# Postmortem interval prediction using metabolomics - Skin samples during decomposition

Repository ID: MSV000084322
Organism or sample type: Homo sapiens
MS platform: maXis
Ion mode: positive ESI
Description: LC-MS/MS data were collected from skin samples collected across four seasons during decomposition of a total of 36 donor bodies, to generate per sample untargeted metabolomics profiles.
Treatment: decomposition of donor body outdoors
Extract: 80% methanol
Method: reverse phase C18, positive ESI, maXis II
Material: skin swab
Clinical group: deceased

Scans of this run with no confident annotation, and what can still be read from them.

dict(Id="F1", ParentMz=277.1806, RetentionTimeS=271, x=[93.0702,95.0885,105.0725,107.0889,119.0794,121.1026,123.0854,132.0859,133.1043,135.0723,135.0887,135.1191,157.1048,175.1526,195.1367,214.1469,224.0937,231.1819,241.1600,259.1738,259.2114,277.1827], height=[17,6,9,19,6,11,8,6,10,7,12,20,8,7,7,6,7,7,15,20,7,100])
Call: Tentative composition C17H25O3+. This spectrum alone may not be enough to confirm it.

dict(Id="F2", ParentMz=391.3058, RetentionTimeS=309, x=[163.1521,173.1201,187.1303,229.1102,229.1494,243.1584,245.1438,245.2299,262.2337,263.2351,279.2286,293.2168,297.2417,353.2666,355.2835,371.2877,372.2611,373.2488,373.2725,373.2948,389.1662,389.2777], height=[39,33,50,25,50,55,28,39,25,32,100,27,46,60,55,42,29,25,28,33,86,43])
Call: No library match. No formula scored well. Neutral losses: H2O to 373.2948, 2 H2O to 355.2835.

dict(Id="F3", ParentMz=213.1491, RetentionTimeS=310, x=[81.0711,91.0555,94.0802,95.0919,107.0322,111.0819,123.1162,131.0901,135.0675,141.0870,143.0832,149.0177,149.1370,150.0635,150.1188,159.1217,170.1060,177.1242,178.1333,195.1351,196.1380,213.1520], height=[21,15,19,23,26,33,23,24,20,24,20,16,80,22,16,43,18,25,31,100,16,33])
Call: Composition C12H21O3+; not identified further. This scan alone may not settle the call. Much of the strong signal is not assigned to this ion.

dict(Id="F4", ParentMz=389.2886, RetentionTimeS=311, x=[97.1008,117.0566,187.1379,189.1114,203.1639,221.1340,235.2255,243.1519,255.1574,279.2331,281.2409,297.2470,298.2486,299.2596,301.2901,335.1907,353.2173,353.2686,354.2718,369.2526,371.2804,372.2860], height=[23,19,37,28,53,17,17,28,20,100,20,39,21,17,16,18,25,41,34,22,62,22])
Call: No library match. No formula scored well. Neutral losses: H2O to 371.2804, 2 H2O to 353.2686. By mass alone: 97.1008 C7H13+.

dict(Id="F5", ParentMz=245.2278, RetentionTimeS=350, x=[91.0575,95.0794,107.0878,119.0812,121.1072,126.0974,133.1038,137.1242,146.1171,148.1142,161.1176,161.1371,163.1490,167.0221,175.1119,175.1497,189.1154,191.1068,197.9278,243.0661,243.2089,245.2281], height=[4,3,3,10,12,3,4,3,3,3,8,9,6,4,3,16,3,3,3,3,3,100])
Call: Tentative composition C18H29+. This spectrum alone may not be enough to confirm it.

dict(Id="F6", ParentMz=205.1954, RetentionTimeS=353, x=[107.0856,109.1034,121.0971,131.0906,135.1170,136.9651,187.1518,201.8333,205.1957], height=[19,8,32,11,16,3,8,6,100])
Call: Assigned ions: 135.1170 C10H15+, 107.0856 C8H11+. Composition C15H25+; not identified further.

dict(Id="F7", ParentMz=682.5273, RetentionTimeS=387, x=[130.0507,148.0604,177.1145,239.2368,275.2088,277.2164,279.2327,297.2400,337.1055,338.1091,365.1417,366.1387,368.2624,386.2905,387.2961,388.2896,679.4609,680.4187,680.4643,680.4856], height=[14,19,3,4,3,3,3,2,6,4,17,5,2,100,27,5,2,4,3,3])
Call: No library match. Formula candidates: C39H72NO8+ (84% of fragment height).

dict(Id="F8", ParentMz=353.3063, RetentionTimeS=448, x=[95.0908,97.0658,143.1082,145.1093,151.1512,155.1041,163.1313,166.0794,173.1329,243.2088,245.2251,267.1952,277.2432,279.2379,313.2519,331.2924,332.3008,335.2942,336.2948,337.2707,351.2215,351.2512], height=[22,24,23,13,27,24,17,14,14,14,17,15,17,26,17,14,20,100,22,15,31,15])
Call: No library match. No formula scored well. Neutral losses: H2O to 335.2942. By mass alone: 163.1313 C8H19O3+, 143.1082 C8H15O2+.

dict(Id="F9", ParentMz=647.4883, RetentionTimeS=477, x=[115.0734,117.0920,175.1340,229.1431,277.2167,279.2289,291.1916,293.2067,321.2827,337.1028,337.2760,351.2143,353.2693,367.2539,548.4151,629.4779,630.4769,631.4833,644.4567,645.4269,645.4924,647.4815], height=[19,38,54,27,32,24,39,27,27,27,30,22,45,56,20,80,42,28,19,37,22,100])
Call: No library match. Formula candidates: C34H67N2O9+ (83% of fragment height); C40H63N4O3+ (81% of fragment height). Neutral losses: H2O to 629.4779.

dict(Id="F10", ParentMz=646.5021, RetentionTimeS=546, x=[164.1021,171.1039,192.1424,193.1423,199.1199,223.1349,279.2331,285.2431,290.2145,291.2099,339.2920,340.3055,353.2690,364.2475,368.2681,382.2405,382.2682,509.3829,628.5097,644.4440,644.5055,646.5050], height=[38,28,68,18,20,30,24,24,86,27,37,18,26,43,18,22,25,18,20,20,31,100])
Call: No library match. No formula scored well.

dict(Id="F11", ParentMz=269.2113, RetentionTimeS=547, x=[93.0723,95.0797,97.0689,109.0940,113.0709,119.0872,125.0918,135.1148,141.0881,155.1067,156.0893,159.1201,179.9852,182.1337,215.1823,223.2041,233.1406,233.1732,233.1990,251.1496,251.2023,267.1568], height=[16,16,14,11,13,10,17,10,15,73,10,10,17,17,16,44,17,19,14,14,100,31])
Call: Fragments: 251.2023 C16H27O2+, 155.1067 C9H15O2+. Tentative composition C16H29O3+.

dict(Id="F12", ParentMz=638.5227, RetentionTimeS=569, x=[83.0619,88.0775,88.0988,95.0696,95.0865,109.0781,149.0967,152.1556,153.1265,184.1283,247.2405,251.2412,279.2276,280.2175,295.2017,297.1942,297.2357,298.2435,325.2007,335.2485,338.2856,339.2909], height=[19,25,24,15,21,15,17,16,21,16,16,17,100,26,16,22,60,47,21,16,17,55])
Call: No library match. No formula scored well. By mass alone: 95.0865 C7H11+, 88.0775 C4H10NO+, 83.0619 C4H7N2+.
